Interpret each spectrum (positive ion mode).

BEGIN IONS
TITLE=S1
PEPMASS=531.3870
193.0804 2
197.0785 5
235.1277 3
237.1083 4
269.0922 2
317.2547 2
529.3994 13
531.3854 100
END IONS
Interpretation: Best ion formula, uncertain: C27H56NaO8+. Another ion of the same compound would help confirm this. Elutes at 8.3 min.

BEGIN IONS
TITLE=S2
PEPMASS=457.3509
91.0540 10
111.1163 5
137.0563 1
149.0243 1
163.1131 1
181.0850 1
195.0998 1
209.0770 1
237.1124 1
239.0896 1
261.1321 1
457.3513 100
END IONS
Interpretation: Low-mass fragments fit 111.1163 C8H15+, 91.0540 C7H7+. Tentative formulas, best first: C24H50NaO6+, score 0.18. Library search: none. Elutes at 8.5 min.

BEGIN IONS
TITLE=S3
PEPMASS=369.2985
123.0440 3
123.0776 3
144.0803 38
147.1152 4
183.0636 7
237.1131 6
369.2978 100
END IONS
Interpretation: Low-mass fragments fit 144.0803 C10H10N+. No formula scored well. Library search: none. Elutes at 8.5 min.

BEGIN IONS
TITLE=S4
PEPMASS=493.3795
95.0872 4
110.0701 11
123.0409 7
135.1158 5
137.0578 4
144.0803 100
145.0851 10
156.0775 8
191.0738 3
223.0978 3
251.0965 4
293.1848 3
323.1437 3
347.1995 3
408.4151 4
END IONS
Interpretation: Assigned ions: 144.0803 C10H10N+, 135.1158 C10H15+. Best ion formula, uncertain: C32H49N2O2+. (p = 0.76). Elutes at 8.8 min.
Possible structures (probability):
- CCCCCc1oc(CCCCCCCCCCC(=O)NCCc2c[nH]c3ccccc23)c(C)c1C as [M+H]+ (in silico) (0.08)
- CCC1(O)CCC2(C)C(=CCC3C2CCC2(C)C(CCCC(O)c4ccc(C#N)cc4)CCC32)C1 as [M+NH4]+ (0.03)
- other (0.89)

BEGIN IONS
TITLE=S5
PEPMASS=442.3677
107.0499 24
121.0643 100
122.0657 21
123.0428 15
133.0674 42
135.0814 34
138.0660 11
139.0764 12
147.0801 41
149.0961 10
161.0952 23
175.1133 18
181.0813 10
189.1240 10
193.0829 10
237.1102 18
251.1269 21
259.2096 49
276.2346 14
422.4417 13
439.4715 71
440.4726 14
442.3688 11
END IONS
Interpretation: Low-mass fragments fit 149.0961 C10H13O+, 138.0660 C6H8N3O+. No formula scored well. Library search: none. Elutes at 8.9 min.

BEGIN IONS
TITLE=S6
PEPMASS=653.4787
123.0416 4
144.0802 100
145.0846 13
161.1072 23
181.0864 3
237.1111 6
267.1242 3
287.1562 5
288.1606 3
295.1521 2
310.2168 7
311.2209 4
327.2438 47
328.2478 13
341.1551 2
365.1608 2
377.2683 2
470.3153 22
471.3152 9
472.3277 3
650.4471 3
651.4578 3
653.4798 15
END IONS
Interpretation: Low-mass fragments fit 161.1072 C10H13N2+, 144.0802 C10H10N+. No formula scored well. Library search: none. Elutes at 9.1 min.

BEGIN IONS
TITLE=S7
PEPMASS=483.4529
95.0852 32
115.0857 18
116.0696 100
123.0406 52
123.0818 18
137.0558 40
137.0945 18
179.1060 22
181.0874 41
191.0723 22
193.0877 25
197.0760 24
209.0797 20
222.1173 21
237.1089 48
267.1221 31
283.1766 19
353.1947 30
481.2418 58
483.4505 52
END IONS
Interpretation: Composition C29H59N2O3+; not identified further. A better scan would help confirm this. Elutes at 9.1 min.

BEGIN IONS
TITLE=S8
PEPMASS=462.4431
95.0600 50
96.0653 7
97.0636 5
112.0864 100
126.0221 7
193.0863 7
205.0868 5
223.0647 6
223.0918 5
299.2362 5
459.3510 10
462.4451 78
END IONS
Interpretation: Low-mass fragments fit 112.0864 C5H10N3+, 95.0600 C5H7N2+. Tentative formulas, best first: C29H56N3O+, score 0.11. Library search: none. Elutes at 9.2 min.

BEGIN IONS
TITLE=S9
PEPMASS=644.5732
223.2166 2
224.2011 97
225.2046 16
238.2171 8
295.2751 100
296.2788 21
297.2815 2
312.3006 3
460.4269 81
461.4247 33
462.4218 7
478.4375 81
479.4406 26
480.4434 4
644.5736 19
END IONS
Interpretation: Tentative formulas, best first: C40H74N3O3+, score 0.31. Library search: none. Elutes at 9.4 min.

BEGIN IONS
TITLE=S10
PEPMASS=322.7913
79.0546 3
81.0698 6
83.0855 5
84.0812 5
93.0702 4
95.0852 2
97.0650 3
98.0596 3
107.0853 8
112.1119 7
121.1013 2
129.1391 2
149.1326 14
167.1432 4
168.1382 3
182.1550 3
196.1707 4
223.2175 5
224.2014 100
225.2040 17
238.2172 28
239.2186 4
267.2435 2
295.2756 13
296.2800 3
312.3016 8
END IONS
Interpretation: Low-mass fragments fit 112.1119 C7H14N+, 107.0853 C8H11+, 81.0698 C6H9+. No formula scored well. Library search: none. Elutes at 9.5 min.

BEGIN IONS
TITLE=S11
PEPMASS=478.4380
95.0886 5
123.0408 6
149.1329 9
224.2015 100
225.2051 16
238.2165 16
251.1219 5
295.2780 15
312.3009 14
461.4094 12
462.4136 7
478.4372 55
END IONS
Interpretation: Mass differences fit NH3 to 461.4094. C29H56N3O2+; most likely C29H55N3O2 as [M+H]+. No structure assigned. Elutes at 9.5 min.

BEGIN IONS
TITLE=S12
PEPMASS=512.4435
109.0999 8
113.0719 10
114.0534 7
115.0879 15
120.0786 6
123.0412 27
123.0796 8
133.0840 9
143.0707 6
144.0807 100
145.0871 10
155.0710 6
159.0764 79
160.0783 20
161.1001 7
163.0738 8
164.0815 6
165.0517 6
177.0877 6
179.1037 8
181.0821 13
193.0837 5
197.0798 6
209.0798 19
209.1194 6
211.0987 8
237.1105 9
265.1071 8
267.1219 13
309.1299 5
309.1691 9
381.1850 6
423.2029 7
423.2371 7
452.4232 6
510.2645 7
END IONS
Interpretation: C29H58N3O4+; most likely C29H57N3O4 as [M+H]+. No structure assigned. A better scan would help confirm this. (p = 0.75). Elutes at 9.6 min.

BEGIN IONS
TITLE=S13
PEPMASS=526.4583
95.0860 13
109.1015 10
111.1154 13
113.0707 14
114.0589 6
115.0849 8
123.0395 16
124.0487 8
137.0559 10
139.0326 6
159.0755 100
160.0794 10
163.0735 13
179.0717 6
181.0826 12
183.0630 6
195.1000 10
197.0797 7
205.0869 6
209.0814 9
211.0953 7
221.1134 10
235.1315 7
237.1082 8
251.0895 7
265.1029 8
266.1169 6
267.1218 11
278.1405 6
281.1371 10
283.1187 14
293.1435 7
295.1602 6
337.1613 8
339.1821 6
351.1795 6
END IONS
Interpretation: C30H60N3O4+; most likely C30H59N3O4 as [M+H]+. No structure assigned. Class: Carboxylic acids and derivatives. (p = 0.78). Elutes at 9.9 min.
Possible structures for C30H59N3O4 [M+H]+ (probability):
- 5-(carbamoylamino)-2-(tetracosanoylamino)pentanoic acid, CCCCCCCCCCCCCCCCCCCCCCCC(=O)NC(CCCNC(N)=O)C(=O)O (in silico) (0.11)
- other (0.89)

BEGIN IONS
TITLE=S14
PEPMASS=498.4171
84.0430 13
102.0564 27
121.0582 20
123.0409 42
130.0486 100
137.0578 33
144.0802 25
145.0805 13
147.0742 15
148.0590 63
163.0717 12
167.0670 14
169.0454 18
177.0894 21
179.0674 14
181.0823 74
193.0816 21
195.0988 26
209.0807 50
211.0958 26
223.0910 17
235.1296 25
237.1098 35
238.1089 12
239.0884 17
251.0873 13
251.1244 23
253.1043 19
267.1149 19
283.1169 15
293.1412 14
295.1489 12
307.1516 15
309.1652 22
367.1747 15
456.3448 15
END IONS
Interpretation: Best ion formula, uncertain: C29H56NO5+. A better scan would help confirm this. Much of the strong signal is not assigned to this ion. Elutes at 9.9 min.

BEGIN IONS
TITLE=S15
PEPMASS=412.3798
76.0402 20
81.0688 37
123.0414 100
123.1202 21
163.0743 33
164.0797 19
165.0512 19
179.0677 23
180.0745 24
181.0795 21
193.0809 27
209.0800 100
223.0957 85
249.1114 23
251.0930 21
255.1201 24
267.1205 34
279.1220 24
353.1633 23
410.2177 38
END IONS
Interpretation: Composition C25H50NO3+; not identified further. A better scan would help confirm this. Much of the strong signal is not assigned to this ion. Elutes at 10.1 min.

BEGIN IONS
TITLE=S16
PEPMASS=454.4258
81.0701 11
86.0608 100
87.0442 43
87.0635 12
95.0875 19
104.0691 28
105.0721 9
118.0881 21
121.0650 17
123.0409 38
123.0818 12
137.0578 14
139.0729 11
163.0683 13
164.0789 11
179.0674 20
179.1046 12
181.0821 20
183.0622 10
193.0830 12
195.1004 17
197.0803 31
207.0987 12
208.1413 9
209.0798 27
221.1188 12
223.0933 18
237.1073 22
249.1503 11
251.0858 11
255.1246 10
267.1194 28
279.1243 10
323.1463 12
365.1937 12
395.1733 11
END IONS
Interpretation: Composition C28H56NO3+; not identified further. Much of the strong signal is not assigned to this ion. Elutes at 10.5 min.

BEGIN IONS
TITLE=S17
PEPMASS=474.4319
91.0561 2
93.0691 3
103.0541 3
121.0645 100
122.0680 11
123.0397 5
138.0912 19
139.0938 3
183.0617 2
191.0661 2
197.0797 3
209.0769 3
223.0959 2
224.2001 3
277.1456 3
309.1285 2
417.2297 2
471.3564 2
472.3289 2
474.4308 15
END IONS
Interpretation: Tentative formulas, best first: C31H56NO2+, score 0.67. If right, neutral C31H55NO2, [M+H]+. If C31H56NO2+: assigned ions: 138.0912 C8H12NO+, 121.0645 C8H9O+. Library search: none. Elutes at 10.6 min.

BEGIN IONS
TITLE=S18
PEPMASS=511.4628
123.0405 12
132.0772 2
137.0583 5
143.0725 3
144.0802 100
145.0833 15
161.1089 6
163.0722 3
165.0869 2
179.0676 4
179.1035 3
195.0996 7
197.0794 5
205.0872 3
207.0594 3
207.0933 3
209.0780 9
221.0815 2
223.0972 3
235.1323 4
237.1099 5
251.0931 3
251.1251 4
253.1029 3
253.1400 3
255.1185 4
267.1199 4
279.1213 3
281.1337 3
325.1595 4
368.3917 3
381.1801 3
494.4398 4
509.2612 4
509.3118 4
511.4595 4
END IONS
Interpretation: [M+H]+ of C34H58N2O; a weak lead is tryptamine-C24:0, CCCCCCCCCCCCCCCCCCCCCCCC(=O)NCCc1c[nH]c2ccccc12 or something close to it. Class: Indoles and derivatives. (p = 0.66). Elutes at 11.3 min.
Possible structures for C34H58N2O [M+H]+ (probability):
- tryptamine-C24:0, CCCCCCCCCCCCCCCCCCCCCCCC(=O)NCCc1c[nH]c2ccccc12 (0.66)
- other (0.34)

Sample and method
Mass spectrometer: maXis
Preparation in this study: Fatty acids chemically coupled to amines; crude mixtures analysed by LC-MS/MS on a Bruker maXis Q-ToF in positive mode, Kinetex polar C18 column, water/acetonitrile with 0.1% formic acid gradient.
Sample metadata: material: synthetic N-acyl amide mixture from C11:1 fatty acid; run type: standard; method: LC-MS/MS positive mode, maXis Q-ToF
Title: Synthetic mixtures of acyl amides
Repository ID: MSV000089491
